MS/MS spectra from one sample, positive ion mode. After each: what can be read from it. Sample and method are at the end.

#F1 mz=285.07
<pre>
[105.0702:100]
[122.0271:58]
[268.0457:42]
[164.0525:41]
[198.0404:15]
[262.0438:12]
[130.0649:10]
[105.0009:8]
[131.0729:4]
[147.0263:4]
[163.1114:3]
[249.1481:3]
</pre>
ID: Low-mass fragments fit 130.0649 C9H8N+, 105.0702 C8H9+. No formula scored well. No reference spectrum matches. Observed at 162 s.

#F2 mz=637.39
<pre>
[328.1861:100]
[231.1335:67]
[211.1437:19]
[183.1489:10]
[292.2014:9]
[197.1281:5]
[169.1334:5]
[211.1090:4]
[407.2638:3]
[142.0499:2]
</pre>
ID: No formula scored well. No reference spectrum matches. Observed at 158 s.

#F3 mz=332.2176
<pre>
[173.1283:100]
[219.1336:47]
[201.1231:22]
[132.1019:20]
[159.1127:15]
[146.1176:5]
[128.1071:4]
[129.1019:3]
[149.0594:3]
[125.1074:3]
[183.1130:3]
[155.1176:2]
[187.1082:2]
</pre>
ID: Low-mass fragments fit 173.1283 C8H17N2O2+, 159.1127 C7H15N2O2+, 146.1176 C7H16NO2+, 132.1019 C6H14NO2+. No formula scored well. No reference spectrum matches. Observed at 137 s.

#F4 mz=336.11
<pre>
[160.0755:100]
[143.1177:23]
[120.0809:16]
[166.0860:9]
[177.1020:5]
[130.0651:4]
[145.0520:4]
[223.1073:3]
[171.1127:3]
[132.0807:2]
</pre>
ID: Low-mass fragments fit 143.1177 C7H15N2O+, 120.0809 C8H10N+. Possible markers: 120.0809 (phenylalanine immonium). No formula scored well. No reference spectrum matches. Observed at 145 s.

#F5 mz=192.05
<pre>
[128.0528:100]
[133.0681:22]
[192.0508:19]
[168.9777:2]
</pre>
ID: No formula scored well. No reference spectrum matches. Observed at 157 s.

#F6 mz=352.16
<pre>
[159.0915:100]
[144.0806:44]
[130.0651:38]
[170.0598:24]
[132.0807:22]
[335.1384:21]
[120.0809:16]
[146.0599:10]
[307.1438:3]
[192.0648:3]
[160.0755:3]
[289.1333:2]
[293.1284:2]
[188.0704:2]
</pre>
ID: Low-mass fragments fit 159.0915 C10H11N2+, 144.0806 C10H10N+, 132.0807 C9H10N+, 130.0651 C9H8N+, 120.0809 C8H10N+. Possible markers: 159.0915 (tryptophan immonium), 130.0651 (indole methylene), 120.0809 (phenylalanine immonium). No formula scored well. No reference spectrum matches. Observed at 160 s.

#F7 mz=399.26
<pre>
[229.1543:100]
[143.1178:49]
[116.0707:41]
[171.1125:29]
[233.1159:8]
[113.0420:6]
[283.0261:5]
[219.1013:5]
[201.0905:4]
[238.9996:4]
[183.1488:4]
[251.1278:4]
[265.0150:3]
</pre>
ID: Low-mass fragments fit 171.1125 C8H15N2O2+, 143.1178 C7H15N2O+, 116.0707 C5H10NO2+. No formula scored well. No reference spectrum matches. Observed at 155 s.

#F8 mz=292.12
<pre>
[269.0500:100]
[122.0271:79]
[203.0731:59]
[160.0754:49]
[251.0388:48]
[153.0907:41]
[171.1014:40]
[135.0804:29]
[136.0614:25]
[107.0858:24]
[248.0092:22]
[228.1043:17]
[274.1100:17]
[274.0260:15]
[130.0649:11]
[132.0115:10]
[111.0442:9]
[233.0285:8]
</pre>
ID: Low-mass fragments fit 171.1014 C9H15O3+, 135.0804 C9H11O+, 130.0649 C9H8N+, 111.0442 C6H7O2+, 107.0858 C8H11+. No formula scored well. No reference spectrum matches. Observed at 144 s.

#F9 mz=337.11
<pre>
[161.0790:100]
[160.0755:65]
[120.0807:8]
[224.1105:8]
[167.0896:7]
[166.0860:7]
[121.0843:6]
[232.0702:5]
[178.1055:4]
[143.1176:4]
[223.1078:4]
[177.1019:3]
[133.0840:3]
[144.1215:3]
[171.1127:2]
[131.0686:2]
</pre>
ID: Low-mass fragments fit 120.0807 C8H10N+. No formula scored well. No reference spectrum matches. Observed at 142 s.

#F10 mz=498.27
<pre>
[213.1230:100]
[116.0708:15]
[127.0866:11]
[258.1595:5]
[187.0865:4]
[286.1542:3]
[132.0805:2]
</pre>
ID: Low-mass fragments fit 127.0866 C6H11N2O+, 116.0708 C5H10NO2+. No formula scored well. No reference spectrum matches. Observed at 148 s.

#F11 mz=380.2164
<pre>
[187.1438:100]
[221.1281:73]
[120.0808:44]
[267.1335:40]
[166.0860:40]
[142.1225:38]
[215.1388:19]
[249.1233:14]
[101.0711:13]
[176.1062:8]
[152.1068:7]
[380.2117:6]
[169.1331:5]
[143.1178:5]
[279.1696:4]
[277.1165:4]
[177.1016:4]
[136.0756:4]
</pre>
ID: Low-mass fragments fit 152.1068 C9H14NO+, 143.1178 C7H15N2O+, 142.1225 C8H16NO+, 120.0808 C8H10N+, 101.0711 C4H9N2O+. Possible markers: 120.0808 (phenylalanine immonium). No formula scored well. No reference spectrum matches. Observed at 147 s.

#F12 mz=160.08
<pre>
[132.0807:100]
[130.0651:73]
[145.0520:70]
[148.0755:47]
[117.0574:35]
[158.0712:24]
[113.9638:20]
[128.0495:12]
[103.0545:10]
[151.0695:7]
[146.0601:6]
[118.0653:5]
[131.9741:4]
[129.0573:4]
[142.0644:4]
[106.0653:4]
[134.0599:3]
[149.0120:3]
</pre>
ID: No formula scored well. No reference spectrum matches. Observed at 151 s.

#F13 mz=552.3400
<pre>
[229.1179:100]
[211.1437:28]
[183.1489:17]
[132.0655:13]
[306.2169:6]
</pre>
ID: Low-mass fragments fit 132.0655 C5H10NO3+. No formula scored well. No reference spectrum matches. Observed at 144 s.

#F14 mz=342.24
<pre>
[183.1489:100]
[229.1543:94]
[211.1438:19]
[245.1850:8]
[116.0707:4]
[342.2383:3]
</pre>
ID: No formula scored well. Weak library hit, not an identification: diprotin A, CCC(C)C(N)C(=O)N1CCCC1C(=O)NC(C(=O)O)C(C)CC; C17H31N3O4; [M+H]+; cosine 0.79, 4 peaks. Observed at 137 s.

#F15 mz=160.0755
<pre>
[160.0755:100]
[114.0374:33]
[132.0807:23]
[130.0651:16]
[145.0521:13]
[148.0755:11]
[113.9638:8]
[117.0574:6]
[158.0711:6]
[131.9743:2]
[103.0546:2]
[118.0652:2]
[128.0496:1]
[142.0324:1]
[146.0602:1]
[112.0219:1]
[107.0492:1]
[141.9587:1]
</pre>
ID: Low-mass fragments fit 132.0807 C9H10N+, 130.0651 C9H8N+, 118.0652 C8H8N+, 103.0546 C8H7+. Possible markers: 130.0651 (indole methylene). No formula scored well. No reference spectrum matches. Observed at 138 s.

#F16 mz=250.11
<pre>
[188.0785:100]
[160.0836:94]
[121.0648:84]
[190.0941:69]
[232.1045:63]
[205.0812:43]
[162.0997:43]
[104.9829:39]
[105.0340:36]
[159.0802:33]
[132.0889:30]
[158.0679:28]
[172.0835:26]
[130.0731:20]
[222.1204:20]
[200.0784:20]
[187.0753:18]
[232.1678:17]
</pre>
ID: No formula scored well. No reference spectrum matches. Observed at 156 s.

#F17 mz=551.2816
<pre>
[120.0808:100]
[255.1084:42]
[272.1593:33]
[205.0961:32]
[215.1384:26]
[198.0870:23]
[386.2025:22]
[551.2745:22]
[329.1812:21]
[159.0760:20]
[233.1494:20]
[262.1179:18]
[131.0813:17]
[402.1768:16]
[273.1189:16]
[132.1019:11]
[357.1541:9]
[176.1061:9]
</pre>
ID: Low-mass fragments fit 159.0760 C6H11N2O3+, 132.1019 C6H14NO2+, 131.0813 C5H11N2O2+, 120.0808 C8H10N+. Possible markers: 120.0808 (phenylalanine immonium). No formula scored well. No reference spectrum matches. Observed at 139 s.

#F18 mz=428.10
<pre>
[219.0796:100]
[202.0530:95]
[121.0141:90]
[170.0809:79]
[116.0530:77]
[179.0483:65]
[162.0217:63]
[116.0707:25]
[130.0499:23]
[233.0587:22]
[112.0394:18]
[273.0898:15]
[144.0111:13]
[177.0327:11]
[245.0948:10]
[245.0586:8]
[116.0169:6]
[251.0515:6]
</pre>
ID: Low-mass fragments fit 170.0809 C8H12NO3+, 130.0499 C5H8NO3+, 116.0707 C5H10NO2+, 112.0394 C5H6NO2+. No formula scored well. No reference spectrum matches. Observed at 158 s.

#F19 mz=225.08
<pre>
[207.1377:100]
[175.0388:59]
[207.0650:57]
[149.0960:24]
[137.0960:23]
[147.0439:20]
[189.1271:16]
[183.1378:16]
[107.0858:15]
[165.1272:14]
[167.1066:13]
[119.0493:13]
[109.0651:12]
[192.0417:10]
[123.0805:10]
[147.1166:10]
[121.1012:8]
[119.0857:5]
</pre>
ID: Low-mass fragments fit 149.0960 C10H13O+, 147.1166 C11H15+, 137.0960 C9H13O+, 123.0805 C8H11O+, 119.0857 C9H11+, 109.0651 C7H9O+, 107.0858 C8H11+. No formula scored well. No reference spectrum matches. Observed at 157 s.

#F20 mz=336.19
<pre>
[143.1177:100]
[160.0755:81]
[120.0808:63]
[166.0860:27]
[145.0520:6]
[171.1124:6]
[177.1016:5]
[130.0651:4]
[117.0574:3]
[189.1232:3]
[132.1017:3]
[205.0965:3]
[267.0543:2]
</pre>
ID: Low-mass fragments fit 143.1177 C7H15N2O+, 120.0808 C8H10N+. Possible markers: 120.0808 (phenylalanine immonium). No formula scored well. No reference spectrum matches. Observed at 154 s.

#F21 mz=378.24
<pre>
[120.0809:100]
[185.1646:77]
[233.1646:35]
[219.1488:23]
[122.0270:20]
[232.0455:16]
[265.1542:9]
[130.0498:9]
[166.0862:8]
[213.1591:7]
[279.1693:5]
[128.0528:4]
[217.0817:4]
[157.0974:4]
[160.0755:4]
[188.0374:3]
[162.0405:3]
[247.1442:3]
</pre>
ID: Low-mass fragments fit 130.0498 C5H8NO3+, 120.0809 C8H10N+. Possible markers: 120.0809 (phenylalanine immonium). No formula scored well. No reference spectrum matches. Observed at 157 s.

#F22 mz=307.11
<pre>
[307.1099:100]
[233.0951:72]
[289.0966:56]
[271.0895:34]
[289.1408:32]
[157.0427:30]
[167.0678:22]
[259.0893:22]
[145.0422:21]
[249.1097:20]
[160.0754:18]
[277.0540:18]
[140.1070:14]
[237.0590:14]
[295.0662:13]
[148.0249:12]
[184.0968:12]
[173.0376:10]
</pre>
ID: Low-mass fragments fit 140.1070 C8H14NO+. No formula scored well. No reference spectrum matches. Observed at 149 s.

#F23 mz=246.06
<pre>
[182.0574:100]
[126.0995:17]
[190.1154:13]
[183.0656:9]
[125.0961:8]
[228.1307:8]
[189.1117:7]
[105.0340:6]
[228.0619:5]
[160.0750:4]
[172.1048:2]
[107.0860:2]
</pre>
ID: No formula scored well. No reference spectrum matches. Observed at 163 s.

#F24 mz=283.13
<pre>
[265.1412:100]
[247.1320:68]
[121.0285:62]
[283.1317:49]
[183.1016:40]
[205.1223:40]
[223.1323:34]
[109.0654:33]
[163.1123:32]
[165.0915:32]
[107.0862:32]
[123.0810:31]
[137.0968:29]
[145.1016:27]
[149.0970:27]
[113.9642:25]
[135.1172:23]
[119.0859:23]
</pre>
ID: Low-mass fragments fit 165.0915 C10H13O2+, 163.1123 C11H15O+, 145.1016 C11H13+, 135.1172 C10H15+, 123.0810 C8H11O+, 119.0859 C9H11+, 109.0654 C7H9O+. No formula scored well. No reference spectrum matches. Observed at 152 s.

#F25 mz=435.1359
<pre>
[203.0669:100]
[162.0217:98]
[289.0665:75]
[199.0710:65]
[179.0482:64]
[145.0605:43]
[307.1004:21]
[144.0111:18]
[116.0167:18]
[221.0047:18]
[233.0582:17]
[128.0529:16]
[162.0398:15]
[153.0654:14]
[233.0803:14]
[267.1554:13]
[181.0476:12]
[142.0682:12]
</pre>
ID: Low-mass fragments fit 145.0605 C5H9N2O3+. No formula scored well. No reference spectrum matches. Observed at 153 s.

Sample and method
The study covers: Homo sapiens, Felis catus
Acquired on: qExactive
Run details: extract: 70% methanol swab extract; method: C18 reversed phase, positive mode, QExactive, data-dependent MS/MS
Title: Fermentation Festival Samples GNPS
